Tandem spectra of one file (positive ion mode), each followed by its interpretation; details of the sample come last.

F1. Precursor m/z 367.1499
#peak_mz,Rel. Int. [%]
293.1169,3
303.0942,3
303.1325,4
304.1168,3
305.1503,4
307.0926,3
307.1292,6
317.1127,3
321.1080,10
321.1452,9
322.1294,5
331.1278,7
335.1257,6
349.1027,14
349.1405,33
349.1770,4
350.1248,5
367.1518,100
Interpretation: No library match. Formula: undetermined. Neutral losses: 2 H2O to 331.1278, CH2O2 to 321.1452, C2H6O to 321.1080, C2H4O2 to 307.1292. tR 142 s.

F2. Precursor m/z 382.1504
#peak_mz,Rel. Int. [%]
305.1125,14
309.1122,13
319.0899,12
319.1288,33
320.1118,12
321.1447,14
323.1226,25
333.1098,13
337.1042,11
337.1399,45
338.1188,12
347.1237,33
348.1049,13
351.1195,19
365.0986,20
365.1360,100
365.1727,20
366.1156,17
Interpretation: Likely metal adduct ion. Estimated probability 0.73. tR 144 s.

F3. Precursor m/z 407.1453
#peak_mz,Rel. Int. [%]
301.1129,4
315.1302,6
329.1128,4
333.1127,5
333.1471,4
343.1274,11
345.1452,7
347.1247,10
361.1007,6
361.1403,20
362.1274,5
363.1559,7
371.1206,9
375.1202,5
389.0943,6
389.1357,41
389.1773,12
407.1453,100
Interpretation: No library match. Formula: undetermined. Neutral losses: CO2 to 363.1559, CH2O2 to 361.1403, C2H4O2 to 347.1247. tR 145 s.

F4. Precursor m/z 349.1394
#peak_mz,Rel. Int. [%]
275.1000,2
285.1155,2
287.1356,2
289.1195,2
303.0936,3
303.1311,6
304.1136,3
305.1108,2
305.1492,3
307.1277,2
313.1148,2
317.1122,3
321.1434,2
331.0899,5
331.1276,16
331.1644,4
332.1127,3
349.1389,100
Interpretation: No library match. Formula: undetermined. Neutral losses: NH3 to 332.1127, H2O to 331.1276, CH4O to 317.1122, CO2 to 305.1492. tR 147 s.

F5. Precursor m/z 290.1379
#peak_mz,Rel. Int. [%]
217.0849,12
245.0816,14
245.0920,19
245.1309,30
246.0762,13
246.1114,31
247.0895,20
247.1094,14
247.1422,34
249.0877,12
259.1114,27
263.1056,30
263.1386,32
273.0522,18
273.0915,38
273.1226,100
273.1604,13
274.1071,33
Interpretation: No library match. Formula: undetermined. tR 147 s.

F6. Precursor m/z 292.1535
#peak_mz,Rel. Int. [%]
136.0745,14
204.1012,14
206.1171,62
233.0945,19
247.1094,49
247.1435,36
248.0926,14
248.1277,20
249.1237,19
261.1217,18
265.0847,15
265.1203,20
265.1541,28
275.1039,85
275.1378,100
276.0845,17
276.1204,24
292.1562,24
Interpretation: Ion formula C16H22NO4+; adduct and structure open. A better scan would help confirm this. Some main peaks are unassigned, so the spectrum may be mixed. tR 151 s.

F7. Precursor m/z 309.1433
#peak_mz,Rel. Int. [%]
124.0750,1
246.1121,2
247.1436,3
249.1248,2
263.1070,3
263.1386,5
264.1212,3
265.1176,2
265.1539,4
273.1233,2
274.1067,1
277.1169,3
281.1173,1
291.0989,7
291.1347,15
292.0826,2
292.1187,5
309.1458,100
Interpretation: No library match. Formula: undetermined. Neutral losses: CH4O to 277.1169, CO2 to 265.1539, CH3NO to 264.1212, CH2O2 to 263.1386. By mass alone: 124.0750 C7H10NO+. tR 153 s.

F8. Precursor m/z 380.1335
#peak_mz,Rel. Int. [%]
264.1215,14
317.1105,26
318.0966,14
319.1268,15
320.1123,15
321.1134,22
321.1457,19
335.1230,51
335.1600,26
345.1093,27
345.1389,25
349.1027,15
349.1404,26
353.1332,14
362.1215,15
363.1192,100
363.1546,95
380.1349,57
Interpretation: Likely metal adduct ion. Estimated probability 0.60. tR 154 s.

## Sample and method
Source given for the study: environmental samples
MS platform: Q Exactive
Setting: California Current Ecosystem, deep water (>500 m)
Material: deep seawater dissolved organic matter
Study: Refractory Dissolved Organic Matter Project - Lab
